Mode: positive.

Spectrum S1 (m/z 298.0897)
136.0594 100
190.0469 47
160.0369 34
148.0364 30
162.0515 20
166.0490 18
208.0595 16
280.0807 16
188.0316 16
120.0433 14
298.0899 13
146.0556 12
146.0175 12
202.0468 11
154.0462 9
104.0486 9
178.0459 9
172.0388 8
Best ion formula, uncertain: C13H16NO7+. A better scan would help confirm this. Eluted at 23 s.
Fragment ions: 104.0486: C7H6N+; 120.0433: C7H6NO+; 136.0594: C4H10NO4+; 166.0490: C8H8NO3+; 172.0388: C10H6NO2+; 208.0595: C10H10NO4+ (loss of C3H6O3); 280.0807: C13H14NO6+ (loss of H2O); 298.0899: C13H16NO7+ precursor
Chance of each structure for C13H17NO8 [M+H-H2O]+: O=C(O)c1cccc(O)c1NCC(=O)C(O)C(O)C(O)CO (in silico): 11%; not listed: 89%

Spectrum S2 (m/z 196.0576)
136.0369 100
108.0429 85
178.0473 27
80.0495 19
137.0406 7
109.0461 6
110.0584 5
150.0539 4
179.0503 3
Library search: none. Tentative formulas, best first: C7H11NNaO4+ (81% of fragment height). Neutral losses: H2O to 178.0473, C2H4O2 to 136.0369. By mass alone: 80.0495 C5H6N+. Eluted at 91 s.

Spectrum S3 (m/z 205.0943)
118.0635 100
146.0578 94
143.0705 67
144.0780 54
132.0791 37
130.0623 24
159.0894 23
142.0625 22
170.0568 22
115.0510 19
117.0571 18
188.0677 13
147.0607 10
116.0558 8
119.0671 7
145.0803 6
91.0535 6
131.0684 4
Ion C9H14N2NaO2+, likely [M+Na]+ of C9H14N2O2; structure open. This ion alone may not settle the call. Eluted at 53 s.
Fragment ions: 91.0535: C7H7+; 130.0623: C7H9NNa+ (loss of C2H5NO2); 132.0791: C7H11NNa+ (loss of C2H3NO2); 142.0625: C8H9NNa+ (loss of CH5NO2); 144.0780: C8H11NNa+ (loss of CH3NO2); 146.0578: C7H9NNaO+ (loss of C2H5NO); 159.0894: C8H12N2Na+ (loss of CH2O2); 188.0677: C9H11NNaO2+ (loss of NH3)

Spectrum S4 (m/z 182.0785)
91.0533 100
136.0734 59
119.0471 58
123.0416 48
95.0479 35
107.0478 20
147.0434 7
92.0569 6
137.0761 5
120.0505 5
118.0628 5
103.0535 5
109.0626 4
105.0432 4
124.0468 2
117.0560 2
Best ion formula, uncertain: C7H13NNaO3+. This ion alone may not settle the call. Eluted at 20 s.
Fragment ions: 91.0533: C7H7+ (loss of H6NNaO3); 109.0626: C5H10NaO+ (loss of C2H3NO2); 118.0628: C6H9NNa+ (loss of CH2O2 + H2O); 119.0471: C6H8NaO+ (loss of CH5NO2); 123.0416: C5H8NaO2+ (loss of C2H5NO); 136.0734: C6H11NNaO+ (loss of CH2O2)

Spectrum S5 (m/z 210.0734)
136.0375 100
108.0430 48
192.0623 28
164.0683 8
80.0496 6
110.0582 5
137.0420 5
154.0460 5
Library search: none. Tentative formulas, best first: C8H13NNaO4+ (93% of fragment height). Neutral losses: H2O to 192.0623. By mass alone: 80.0496 C5H6N+. Eluted at 161 s.

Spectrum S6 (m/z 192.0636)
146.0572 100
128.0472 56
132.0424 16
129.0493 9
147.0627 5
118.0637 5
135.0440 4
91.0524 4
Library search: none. Tentative formulas, best first: C8H11NNaO3+ (84% of fragment height). Neutral losses: CH2O2 to 146.0572, C2H4O2 to 132.0424, CH2O2 + H2O to 128.0472. Eluted at 153 s.

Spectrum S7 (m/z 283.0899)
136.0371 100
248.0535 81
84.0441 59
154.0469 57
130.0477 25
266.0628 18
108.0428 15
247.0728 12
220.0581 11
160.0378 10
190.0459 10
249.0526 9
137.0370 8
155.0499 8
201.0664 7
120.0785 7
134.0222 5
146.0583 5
[M+H]+ of C12H14N2O6; best candidate, uncertain: NC(CCC(=O)Nc1ccc(O)c(C(=O)O)c1)C(=O)O. Eluted at 30 s.
Fragment ions: 84.0441: C4H6NO+; 108.0428: C6H6NO+; 134.0222: C7H4NO2+; 160.0378: C9H6NO2+; 201.0664: C11H9N2O2+ (loss of CH6O4); 220.0581: C11H10NO4+ (loss of CH5NO2); 247.0728: C12H11N2O4+ (loss of 2 H2O); 248.0535: C12H10NO5+ (loss of H2O + NH3)
Chance of each structure for C12H14N2O6 [M+H]+: NC(CCC(=O)Nc1ccc(O)c(C(=O)O)c1)C(=O)O: 56%; Nc1ccc(O)c(C(=O)O)c1C(=O)CCC(N)C(=O)O: 4%; not listed: 40%

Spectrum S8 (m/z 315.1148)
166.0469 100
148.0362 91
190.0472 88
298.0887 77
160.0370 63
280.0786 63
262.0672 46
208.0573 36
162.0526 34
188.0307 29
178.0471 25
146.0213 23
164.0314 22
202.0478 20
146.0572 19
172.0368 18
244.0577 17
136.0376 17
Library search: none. Tentative formulas, best first: C11H20N2NaO7+ (97% of fragment height). Neutral losses: NH3 to 298.0887, H2O + NH3 to 280.0786. Eluted at 19 s.

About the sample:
Species: Homo sapiens
Instrument: impact
Study design: Fecal samples from patients with Crohn's disease or ulcerative colitis who underwent surgery (ileocolonic resection or colectomy) were profiled by untargeted LC-MS/MS. The design allows comparison of the two inflammatory bowel disease groups.
Clinical group: ulcerative colitis
Material: feces
Treatment: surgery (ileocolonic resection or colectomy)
Data set: SEED Grants - IBD Fecal
Tags: GNPS, IBD, Fecal, Metabolomics
